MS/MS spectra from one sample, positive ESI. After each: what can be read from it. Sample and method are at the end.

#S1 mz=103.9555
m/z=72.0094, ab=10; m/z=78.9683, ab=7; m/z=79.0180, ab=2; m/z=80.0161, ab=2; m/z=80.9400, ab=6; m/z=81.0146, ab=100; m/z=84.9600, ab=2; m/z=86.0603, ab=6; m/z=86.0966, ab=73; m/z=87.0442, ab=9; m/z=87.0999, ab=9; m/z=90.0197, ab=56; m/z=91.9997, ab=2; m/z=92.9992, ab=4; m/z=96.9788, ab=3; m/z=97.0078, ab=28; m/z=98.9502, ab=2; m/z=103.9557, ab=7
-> Formula: undetermined. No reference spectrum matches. Elutes at 1.1 min.

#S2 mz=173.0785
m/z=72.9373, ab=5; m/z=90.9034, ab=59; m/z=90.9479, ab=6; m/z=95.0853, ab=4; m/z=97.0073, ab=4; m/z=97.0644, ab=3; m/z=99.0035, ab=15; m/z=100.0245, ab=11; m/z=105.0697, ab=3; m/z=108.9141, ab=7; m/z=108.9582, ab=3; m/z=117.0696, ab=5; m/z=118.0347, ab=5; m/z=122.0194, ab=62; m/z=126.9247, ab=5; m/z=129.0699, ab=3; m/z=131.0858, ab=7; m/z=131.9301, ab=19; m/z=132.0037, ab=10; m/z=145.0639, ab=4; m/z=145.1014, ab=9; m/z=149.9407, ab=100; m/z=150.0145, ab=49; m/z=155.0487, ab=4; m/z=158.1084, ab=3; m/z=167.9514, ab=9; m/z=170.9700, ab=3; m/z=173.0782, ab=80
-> Best ion formula, uncertain: C6H14NaO4+. The call may need more than this one scan. Much of the strong signal is not assigned to this ion. Elutes at 1.1 min.

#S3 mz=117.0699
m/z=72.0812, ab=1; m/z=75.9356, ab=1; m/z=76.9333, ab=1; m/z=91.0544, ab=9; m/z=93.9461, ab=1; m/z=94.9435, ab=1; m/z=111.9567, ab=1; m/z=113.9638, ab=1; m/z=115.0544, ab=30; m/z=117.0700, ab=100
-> Ion formula C9H9+; adduct and structure open. Elutes at 1.1 min.

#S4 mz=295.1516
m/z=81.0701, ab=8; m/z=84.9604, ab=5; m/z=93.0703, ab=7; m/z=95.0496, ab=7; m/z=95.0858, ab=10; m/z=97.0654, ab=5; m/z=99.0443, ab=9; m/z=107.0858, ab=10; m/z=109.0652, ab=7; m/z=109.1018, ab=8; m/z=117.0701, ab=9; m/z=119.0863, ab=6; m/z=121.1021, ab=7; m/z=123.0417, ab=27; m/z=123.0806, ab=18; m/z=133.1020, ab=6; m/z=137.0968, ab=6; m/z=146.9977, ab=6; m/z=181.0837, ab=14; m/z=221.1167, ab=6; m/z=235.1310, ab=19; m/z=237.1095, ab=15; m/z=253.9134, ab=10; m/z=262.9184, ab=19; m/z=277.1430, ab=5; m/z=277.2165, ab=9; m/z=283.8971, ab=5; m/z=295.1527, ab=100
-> Best ion formula, uncertain: C14H24NaO5+. Elutes at 1.2 min.
Peaks: 295.1527 C14H24NaO5+ (precursor); 237.1095 C11H18NaO4+ loss of C3H6O; 235.1310 C12H20NaO3+ loss of C2H4O2; 221.1167 C13H17O3+ loss of CH7NaO2; 181.0837 C8H14NaO3+; 137.0968 C9H13O+; 133.1020 C10H13+; 123.0806 C8H11O+; 123.0417 C5H8NaO2+; 121.1021 C9H13+; 119.0863 C9H11+; 117.0701 C9H9+; 109.1018 C8H13+; 109.0652 C7H9O+; 107.0858 C8H11+; 99.0443 C5H7O2+; 97.0654 C6H9O+; 95.0858 C7H11+; 95.0496 C6H7O+; 93.0703 C7H9+; 81.0701 C6H9+

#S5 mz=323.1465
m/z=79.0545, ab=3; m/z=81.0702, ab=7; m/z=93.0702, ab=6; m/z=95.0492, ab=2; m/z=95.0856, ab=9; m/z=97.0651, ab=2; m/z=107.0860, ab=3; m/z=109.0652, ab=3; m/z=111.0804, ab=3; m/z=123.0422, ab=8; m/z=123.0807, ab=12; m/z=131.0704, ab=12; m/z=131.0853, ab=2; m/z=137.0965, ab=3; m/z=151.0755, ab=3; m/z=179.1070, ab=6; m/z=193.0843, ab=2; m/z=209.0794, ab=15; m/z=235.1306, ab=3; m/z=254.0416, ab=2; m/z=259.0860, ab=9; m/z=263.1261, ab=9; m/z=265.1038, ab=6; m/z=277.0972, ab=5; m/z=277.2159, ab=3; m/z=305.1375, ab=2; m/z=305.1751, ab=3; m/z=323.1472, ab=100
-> Best ion formula, uncertain: C15H24NaO6+. Elutes at 1.2 min.
Peaks: 323.1472 C15H24NaO6+ (precursor); 305.1375 C15H22NaO5+ loss of H2O; 265.1038 C12H18NaO5+ loss of C3H6O; 263.1261 C13H20NaO4+ loss of C2H4O2; 235.1306 C12H20NaO3+ loss of C3H4O3; 209.0794 C9H14NaO4+; 193.0843 C9H14NaO3+; 179.1070 C11H15O2+; 151.0755 C9H11O2+; 137.0965 C9H13O+; 131.0853 C10H11+; 131.0704 C6H11O3+; 123.0807 C8H11O+; 123.0422 C5H8NaO2+; 111.0804 C7H11O+; 109.0652 C7H9O+; 107.0860 C8H11+; 97.0651 C6H9O+; 95.0856 C7H11+; 95.0492 C6H7O+; 93.0702 C7H9+; 81.0702 C6H9+; 79.0545 C6H7+

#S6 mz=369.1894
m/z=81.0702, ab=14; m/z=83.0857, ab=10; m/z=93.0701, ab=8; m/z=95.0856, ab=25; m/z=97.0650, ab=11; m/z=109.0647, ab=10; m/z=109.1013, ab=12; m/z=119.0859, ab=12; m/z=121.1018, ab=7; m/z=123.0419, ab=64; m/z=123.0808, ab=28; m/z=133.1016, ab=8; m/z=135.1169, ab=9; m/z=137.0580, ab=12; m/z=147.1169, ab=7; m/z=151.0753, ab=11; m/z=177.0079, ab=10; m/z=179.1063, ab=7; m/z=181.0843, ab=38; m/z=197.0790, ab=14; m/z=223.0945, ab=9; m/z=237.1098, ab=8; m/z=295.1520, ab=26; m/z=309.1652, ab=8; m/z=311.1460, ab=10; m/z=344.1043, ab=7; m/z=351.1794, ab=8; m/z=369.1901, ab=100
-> Precursor loses H2O to 351.1794. Ranked ion formulas (unconfirmed): C17H30NaO7+, score 0.53. The first would be C17H30O7 as [M+Na]+. Assuming C17H30NaO7+: fragments: 351.1794 C17H28NaO6+, 311.1460 C14H24NaO6+, 295.1520 C14H24NaO5+, 237.1098 C11H18NaO4+, 223.0945 C10H16NaO4+, 197.0790 C8H14NaO4+, 181.0843 C8H14NaO3+, 179.1063 C11H15O2+, 151.0753 C9H11O2+, 147.1169 C11H15+, 137.0580 C6H10NaO2+, 135.1169 C10H15+, 133.1016 C10H13+, 123.0808 C8H11O+, 123.0419 C5H8NaO2+, 121.1018 C9H13+, 119.0859 C9H11+, 109.1013 C8H13+, 109.0647 C7H9O+, 97.0650 C6H9O+, 95.0856 C7H11+, 93.0701 C7H9+, 83.0857 C6H11+, 81.0702 C6H9+. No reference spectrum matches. Elutes at 1.2 min.

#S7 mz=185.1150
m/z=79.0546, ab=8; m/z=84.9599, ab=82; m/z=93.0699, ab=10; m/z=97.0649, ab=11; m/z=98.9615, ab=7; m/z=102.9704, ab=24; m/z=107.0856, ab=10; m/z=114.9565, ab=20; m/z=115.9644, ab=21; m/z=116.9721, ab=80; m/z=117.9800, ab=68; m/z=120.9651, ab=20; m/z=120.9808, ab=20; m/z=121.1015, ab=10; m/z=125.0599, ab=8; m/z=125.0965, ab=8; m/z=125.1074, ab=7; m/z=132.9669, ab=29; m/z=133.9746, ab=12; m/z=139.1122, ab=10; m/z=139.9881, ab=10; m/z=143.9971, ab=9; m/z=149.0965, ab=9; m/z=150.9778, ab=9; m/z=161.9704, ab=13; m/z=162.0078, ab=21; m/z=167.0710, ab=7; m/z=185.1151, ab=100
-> Likely inorganic or metal-containing ion. A better scan would help confirm this. Elutes at 1.2 min.

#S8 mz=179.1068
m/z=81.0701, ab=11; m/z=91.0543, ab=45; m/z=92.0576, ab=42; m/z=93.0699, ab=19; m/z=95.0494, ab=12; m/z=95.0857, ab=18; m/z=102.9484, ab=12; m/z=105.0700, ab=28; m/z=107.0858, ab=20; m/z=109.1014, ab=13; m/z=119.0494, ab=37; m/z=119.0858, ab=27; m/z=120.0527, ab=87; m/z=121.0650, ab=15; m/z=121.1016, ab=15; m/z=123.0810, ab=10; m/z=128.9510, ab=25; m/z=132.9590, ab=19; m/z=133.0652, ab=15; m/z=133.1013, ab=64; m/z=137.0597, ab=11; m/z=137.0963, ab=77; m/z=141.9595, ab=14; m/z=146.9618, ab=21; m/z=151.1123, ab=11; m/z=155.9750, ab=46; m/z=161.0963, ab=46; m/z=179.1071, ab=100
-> Ion formula C11H15O2+; adduct and structure open. Elutes at 1.2 min.
Candidates for C11H16O3 [M+H-H2O]+, with the chance of each: 0.11 Loliolide, CC1(C)CC(O)CC2(C)OC(=O)C=C12; 0.89 not listed
Peaks: 179.1071 C11H15O2+ (precursor); 161.0963 C11H13O+ loss of H2O; 151.1123 C10H15O+ loss of CO; 137.0963 C9H13O+ loss of C2H2O; 137.0597 C8H9O2+ loss of C3H6; 133.1013 C10H13+ loss of CH2O2; 133.0652 C9H9O+ loss of C2H6O; 123.0810 C8H11O+ loss of C3H4O; 121.1016 C9H13+ loss of C2H2O2; 121.0650 C8H9O+ loss of C3H6O; 119.0858 C9H11+ loss of C2H4O2; 119.0494 C8H7O+ loss of C3H8O; 109.1014 C8H13+ loss of C3H2O2; 107.0858 C8H11+ loss of C3H4O2; 105.0700 C8H9+ loss of C3H6O2; 95.0857 C7H11+ loss of C4H4O2; 95.0494 C6H7O+ loss of C5H8O; 93.0699 C7H9+ loss of C4H6O2; 91.0543 C7H7+ loss of C4H8O2; 81.0701 C6H9+ loss of C5H6O2

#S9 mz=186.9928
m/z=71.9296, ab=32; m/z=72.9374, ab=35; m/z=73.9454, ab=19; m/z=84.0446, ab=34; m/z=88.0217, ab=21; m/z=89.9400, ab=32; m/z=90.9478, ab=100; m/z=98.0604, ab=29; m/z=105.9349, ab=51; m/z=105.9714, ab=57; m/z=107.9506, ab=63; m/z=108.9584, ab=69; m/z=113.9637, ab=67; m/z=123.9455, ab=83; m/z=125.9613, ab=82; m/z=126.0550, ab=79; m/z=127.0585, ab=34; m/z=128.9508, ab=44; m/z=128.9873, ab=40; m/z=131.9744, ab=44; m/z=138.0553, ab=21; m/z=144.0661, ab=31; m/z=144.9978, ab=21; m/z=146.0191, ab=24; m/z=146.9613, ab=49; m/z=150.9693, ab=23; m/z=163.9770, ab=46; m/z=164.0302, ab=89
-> Likely inorganic or metal-containing ion. Elutes at 1.3 min.

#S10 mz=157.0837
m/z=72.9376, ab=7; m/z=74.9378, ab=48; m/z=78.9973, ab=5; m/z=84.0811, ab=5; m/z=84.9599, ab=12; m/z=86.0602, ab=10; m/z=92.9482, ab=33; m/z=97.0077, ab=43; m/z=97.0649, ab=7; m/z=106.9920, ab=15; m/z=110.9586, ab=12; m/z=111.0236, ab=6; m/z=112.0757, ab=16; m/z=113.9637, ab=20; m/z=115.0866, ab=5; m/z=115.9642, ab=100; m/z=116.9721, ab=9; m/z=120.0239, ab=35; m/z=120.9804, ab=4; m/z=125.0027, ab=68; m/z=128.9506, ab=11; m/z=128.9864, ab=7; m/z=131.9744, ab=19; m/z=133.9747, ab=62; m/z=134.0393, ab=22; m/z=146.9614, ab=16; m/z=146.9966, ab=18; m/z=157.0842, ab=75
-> Best ion formula, uncertain: C6H14NaO3+. The call may need more than this one scan. Much of the strong signal is not assigned to this ion. Elutes at 1.3 min.

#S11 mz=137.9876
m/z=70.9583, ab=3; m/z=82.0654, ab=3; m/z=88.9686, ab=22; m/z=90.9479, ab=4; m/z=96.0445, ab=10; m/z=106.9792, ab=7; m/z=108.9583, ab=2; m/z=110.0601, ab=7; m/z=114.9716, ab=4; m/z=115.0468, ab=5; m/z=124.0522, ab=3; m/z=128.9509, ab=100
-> Likely inorganic or metal-containing ion. Elutes at 1.4 min.

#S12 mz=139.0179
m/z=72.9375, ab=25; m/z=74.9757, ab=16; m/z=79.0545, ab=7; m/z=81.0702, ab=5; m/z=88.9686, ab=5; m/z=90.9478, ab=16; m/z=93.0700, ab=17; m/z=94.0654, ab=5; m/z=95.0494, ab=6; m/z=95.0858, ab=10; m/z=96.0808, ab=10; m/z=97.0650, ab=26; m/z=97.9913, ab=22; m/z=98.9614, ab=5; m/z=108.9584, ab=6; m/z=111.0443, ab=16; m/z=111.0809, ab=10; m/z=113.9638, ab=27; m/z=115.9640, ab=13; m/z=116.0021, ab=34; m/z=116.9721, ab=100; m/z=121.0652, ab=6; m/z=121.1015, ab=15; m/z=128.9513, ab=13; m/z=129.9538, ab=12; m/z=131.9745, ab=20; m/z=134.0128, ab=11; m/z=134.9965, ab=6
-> Likely inorganic or metal-containing ion. Elutes at 1.5 min.

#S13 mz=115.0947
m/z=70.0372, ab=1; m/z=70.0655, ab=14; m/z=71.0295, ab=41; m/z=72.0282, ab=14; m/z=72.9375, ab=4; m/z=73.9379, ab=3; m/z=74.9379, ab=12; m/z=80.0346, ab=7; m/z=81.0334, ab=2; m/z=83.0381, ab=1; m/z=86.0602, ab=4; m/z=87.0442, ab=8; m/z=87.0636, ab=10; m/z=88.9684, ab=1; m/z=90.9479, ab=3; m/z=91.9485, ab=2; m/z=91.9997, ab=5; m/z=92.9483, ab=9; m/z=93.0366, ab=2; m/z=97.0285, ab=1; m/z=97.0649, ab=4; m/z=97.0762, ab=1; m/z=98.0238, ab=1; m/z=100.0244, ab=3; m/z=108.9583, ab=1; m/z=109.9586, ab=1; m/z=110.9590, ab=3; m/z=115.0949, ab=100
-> Precursor loses C2H4 to 87.0636. Formula: undetermined. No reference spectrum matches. Elutes at 1.5 min.

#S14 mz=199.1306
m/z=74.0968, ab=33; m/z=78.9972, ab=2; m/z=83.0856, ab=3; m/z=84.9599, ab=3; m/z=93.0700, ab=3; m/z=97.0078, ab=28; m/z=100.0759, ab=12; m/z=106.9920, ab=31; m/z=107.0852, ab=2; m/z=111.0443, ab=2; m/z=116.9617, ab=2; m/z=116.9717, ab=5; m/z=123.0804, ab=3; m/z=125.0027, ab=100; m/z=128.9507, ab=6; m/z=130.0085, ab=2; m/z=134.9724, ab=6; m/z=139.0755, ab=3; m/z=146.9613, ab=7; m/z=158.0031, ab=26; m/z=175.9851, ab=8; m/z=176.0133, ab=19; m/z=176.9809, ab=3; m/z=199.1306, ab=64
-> Small ions: 74.0968 C4H12N+. Formula: undetermined. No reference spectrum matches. Elutes at 1.5 min.

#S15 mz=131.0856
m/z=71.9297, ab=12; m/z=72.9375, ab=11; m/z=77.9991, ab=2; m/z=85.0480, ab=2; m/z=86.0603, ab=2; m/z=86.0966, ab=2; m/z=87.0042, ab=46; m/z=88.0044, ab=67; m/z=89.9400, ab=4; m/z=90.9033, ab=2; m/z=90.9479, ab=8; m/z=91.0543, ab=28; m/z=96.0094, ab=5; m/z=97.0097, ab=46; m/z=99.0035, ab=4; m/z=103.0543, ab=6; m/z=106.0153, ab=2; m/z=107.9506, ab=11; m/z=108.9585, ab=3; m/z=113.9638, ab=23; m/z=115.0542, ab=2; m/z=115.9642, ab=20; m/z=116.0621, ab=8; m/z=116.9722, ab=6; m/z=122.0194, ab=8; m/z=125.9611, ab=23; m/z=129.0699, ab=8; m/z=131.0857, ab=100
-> Best ion formula, uncertain: C10H11+. Much of the strong signal is not assigned to this ion. Elutes at 1.5 min.

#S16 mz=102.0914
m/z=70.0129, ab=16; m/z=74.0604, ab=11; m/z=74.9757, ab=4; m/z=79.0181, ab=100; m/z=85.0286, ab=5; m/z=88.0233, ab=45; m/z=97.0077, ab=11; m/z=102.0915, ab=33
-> Best ion formula, uncertain: C5H12NO+. Much of the strong signal is not assigned to this ion. Elutes at 1.5 min.

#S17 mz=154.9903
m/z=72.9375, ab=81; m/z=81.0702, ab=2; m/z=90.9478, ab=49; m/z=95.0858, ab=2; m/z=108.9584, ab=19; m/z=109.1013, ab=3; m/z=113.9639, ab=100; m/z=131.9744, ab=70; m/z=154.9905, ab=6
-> Likely inorganic or metal-containing ion. Elutes at 1.6 min.

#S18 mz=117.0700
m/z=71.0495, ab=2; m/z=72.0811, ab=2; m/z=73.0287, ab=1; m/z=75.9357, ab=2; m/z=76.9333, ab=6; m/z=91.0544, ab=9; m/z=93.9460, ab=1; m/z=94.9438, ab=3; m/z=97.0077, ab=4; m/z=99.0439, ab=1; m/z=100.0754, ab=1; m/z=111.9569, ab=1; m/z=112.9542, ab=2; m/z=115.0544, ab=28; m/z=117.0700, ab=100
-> Best ion formula, uncertain: C9H9+. The call may need more than this one scan. Elutes at 1.6 min.

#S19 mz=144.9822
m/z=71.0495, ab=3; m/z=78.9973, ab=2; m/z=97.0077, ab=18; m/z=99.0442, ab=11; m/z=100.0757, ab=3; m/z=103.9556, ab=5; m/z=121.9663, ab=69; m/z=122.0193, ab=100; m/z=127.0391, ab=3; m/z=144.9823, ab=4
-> Likely inorganic or metal-containing ion. A better scan would help confirm this. Elutes at 1.7 min.

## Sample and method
MS platform: Q Exactive
Run type: blank
Method: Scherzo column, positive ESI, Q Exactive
Dataset: Tomato Endophyte Positive Mode
